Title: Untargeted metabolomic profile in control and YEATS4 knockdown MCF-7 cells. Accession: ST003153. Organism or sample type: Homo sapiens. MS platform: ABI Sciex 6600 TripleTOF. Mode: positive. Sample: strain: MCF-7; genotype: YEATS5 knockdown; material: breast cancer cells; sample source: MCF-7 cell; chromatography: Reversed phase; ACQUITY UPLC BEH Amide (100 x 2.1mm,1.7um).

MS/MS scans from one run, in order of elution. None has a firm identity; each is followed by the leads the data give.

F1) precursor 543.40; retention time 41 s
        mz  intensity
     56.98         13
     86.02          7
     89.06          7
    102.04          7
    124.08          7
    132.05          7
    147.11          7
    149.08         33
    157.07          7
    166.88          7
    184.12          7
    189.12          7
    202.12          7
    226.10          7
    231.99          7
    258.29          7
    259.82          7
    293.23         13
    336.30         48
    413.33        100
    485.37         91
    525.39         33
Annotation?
Tentative composition C34H55O5+.

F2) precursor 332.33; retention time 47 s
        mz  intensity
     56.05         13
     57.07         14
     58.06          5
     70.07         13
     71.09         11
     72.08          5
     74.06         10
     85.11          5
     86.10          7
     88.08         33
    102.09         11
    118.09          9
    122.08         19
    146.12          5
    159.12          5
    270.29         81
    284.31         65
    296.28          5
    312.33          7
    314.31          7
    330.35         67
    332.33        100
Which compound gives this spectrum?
Tentative composition C23H42N+. This spectrum alone may not be enough to confirm it.

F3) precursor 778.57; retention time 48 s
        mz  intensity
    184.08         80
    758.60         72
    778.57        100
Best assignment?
Ion formula C43H82NNaO7P+; adduct and structure open. This ion alone may not settle the call.

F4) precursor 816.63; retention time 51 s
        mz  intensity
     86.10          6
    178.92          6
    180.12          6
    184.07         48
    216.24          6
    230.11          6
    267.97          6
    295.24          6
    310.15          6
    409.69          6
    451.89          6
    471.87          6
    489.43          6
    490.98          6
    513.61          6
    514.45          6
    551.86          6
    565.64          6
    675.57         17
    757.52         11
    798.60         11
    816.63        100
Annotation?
Tentative composition C47H88NNaO6P+. This ion alone may not settle the call.

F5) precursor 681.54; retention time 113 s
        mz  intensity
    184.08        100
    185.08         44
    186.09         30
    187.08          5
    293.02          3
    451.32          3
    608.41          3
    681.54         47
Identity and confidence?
Tentatively the lipid PC O-28:0 (C36H74NO7P, [M+NH4]+). This ion alone may not settle the call.

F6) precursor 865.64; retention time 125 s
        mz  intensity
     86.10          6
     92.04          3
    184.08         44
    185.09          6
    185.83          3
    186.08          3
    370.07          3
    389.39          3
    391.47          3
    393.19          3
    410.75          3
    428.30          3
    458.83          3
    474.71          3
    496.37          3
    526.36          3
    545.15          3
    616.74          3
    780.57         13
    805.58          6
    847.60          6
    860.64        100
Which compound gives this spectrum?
Tentative composition C49H90N2O8P+.

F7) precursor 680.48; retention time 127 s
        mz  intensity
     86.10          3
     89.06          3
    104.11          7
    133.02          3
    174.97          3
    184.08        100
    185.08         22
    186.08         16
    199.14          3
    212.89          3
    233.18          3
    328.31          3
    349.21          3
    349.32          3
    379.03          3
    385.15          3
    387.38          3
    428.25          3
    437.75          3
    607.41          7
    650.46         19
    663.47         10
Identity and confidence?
Tentatively the lipid PC O-27:1;O2 (C35H70NO9P, [M+H]+).

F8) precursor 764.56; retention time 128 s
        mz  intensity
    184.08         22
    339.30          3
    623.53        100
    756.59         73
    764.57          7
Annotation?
Tentative composition C44H79NO7P+.

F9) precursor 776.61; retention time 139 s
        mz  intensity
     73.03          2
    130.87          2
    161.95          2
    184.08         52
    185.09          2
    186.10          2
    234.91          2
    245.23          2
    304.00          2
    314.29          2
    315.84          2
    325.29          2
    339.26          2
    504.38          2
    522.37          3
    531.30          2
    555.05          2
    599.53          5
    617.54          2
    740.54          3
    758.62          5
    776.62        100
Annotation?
Tentatively the lipid PC 35:0 (C43H86NO8P, [M+H]+). This scan alone may not settle the call.

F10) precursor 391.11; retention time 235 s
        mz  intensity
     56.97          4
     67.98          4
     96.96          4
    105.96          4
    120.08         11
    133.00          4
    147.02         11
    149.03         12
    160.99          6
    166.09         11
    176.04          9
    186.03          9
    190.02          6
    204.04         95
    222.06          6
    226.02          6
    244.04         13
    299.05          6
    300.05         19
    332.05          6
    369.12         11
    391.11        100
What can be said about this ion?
Tentative composition C18H19N2O8+. This spectrum alone may not be enough to confirm it.

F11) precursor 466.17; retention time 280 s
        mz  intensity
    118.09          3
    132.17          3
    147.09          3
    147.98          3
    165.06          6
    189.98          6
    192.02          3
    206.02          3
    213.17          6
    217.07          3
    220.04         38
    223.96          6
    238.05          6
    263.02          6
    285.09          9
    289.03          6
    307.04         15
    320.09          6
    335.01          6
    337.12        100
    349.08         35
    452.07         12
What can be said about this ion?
[M+Na]+ of C21H25N5O6; best candidate, uncertain: Lometrexol, N=c1nc(O)c2c([nH]1)NCC(CCc1ccc(C(=O)NC(CCC(=O)O)C(=O)O)cc1)C2.
Chance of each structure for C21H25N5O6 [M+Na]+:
  Lometrexol, N=c1nc(O)c2c([nH]1)NCC(CCc1ccc(C(=O)NC(CCC(=O)O)C(=O)O)cc1)C2: 62%
  something else: 38%

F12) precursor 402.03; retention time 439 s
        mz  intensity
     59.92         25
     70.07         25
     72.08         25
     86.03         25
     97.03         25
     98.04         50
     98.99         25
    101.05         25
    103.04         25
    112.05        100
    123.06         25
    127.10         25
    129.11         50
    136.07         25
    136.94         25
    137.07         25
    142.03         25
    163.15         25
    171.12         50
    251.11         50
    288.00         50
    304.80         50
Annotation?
[M+Na]+ of C13H18ClN3O4S2; best candidate, uncertain: cyclopenthiazide, NS(=O)(=O)c1cc2c(cc1Cl)NC(CC1CCCC1)NS2(=O)=O.
Chance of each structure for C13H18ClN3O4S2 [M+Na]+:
  cyclopenthiazide, NS(=O)(=O)c1cc2c(cc1Cl)NC(CC1CCCC1)NS2(=O)=O: 56%
  something else: 44%

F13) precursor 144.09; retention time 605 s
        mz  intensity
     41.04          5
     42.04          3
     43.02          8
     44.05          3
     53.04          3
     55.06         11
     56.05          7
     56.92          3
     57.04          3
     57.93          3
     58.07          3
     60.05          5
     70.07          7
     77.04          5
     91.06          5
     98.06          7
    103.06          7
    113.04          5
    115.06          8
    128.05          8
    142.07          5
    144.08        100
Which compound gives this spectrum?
Tentative composition C7H14NS+.
